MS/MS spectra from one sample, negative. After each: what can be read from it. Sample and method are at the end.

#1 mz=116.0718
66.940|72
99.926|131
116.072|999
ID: Tentative composition C5H10NO2-. This scan alone may not settle the call. RT 126 s. Energy setting: 30.

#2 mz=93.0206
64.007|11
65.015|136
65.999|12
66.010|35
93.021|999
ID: C3HN4-; most likely C3H2N4 as [M-H]-. No structure assigned. The spectrum may be mixed. RT 127 s. Energy setting: 40.

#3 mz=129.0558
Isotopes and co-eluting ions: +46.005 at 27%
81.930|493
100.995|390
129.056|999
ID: The ion is C6H9O3-. This scan alone may not settle the call. RT 128 s. Energy setting: 30.

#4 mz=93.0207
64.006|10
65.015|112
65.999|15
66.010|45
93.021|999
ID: C3HN4-; most likely C3H2N4 as [M-H]-. No structure assigned. RT 136 s. Energy setting: 40.

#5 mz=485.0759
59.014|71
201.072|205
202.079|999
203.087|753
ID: Fragments with one fitting formula: 59.014 C2H3O2-. Formula candidates: C23H18ClN2O8- (93% of fragment height). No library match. RT 135 s. Energy setting: 50.

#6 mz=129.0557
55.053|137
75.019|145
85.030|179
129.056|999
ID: C6H9O3-; most likely C6H10O3 as [M-H]-. No structure assigned. RT 133 s. Energy setting: 30.

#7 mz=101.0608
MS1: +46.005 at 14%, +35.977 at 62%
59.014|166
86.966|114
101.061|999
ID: C5H9O2-; most likely C5H10O2 as [M-H]-. No structure assigned. This scan alone may not settle the call. RT 127 s. Energy setting: 50.
Peaks:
101.061 precursor
59.014 C2H3O2-

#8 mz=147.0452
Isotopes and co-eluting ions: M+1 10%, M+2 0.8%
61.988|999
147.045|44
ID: Tentative composition C9H7O2-. Much of the strong signal is not assigned to this ion. RT 135 s. Energy setting: 40.

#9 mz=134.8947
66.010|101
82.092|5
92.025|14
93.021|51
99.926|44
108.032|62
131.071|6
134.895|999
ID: No formula scored well. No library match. RT 136 s. Energy setting: 40.

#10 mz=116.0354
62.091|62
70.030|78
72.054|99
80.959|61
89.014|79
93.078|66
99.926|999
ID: Tentative composition C4H6NO3-. RT 133 s. Energy setting: 40.

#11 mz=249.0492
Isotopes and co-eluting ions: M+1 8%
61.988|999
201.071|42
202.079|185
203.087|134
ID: Formula candidates: C4H14N2O8P- (43% of fragment height). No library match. RT 129 s. Energy setting: 40.

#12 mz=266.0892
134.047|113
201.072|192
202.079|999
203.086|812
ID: Tentative composition C10H12N5O4-. Much of the strong signal is not assigned to this ion. RT 131 s. Energy setting: 50.

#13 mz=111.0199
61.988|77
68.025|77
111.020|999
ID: Tentative composition C4H3N2O2-. Another ion of the same compound would help confirm this. RT 135 s. Energy setting: 30.

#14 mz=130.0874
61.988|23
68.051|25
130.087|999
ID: Tentative composition C6H12NO2-. This scan alone may not settle the call. RT 135 s. Energy setting: 20.
Peaks:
130.087 precursor
68.051 C4H6N-

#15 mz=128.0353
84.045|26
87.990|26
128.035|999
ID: Tentative composition C5H6NO3-. This scan alone may not settle the call. RT 135 s. Energy setting: 20.

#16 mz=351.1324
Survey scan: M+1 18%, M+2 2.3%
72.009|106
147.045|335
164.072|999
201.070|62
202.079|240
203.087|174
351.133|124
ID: Formula candidates: C18H18F3N2O2- (89% of fragment height). If right, neutral C18H19F3N2O2, [M-H]-. Under C18H18F3N2O2-: fragments: 164.072 C9H10NO2-, 147.045 C9H7O2-, 72.009 C2H2NO2-. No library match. RT 136 s. Energy setting: 40.

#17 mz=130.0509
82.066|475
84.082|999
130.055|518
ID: The ion is C5H8NO3-. This scan alone may not settle the call. The spectrum may be mixed. RT 137 s. Energy setting: 40.

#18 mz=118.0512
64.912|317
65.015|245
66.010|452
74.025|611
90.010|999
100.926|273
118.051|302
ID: The ion is C4H8NO3-. RT 138 s. Energy setting: 25.

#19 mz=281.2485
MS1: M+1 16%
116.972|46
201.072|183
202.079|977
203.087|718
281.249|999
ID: The ion is C18H33O2-. Much of the strong signal is not assigned to this ion. RT 137 s. Energy setting: 40.

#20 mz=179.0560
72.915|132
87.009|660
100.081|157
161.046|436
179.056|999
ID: C6H11O6-; most likely C6H12O6 as [M-H]-. No structure assigned. RT 132 s. Energy setting: 30.
Peaks:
179.056 precursor
161.046 C6H9O5-
87.009 C3H3O3-
Candidates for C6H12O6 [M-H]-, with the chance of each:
myo-Inositol, OC1C(O)C(O)C(O)C(O)C1O 40%
something else 60%

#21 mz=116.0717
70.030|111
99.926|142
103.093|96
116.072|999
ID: C5H10NO2-; most likely C5H11NO2 as [M-H]-. No structure assigned. The spectrum may be mixed. RT 137 s. Energy setting: 30.

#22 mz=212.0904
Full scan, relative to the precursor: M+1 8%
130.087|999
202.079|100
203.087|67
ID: Tentative composition C10H14NO4-. RT 137 s. Energy setting: 40.
Peaks:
130.087 C6H12NO2-

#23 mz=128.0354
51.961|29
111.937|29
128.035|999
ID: Tentative composition C5H6NO3-. This scan alone may not settle the call. RT 129 s. Energy setting: 20.

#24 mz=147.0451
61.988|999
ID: Tentative composition C9H7O2-. This scan alone may not settle the call. Much of the strong signal is not assigned to this ion. The spectrum may be mixed. RT 129 s. Energy setting: 40.

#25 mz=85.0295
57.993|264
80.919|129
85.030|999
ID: The ion is C4H5O2-. May be an in-source fragment. The spectrum may be mixed. RT 134 s. Energy setting: 10.

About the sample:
Acquired on: Thermo Orbitrap Exploris 120
This injection: run type: pooled QC; chromatography: HILIC; Atlantis Premier BEH Z-HILIC Column (2.1 × 100 mm, 1.7 μm); material: Tumor cells
Data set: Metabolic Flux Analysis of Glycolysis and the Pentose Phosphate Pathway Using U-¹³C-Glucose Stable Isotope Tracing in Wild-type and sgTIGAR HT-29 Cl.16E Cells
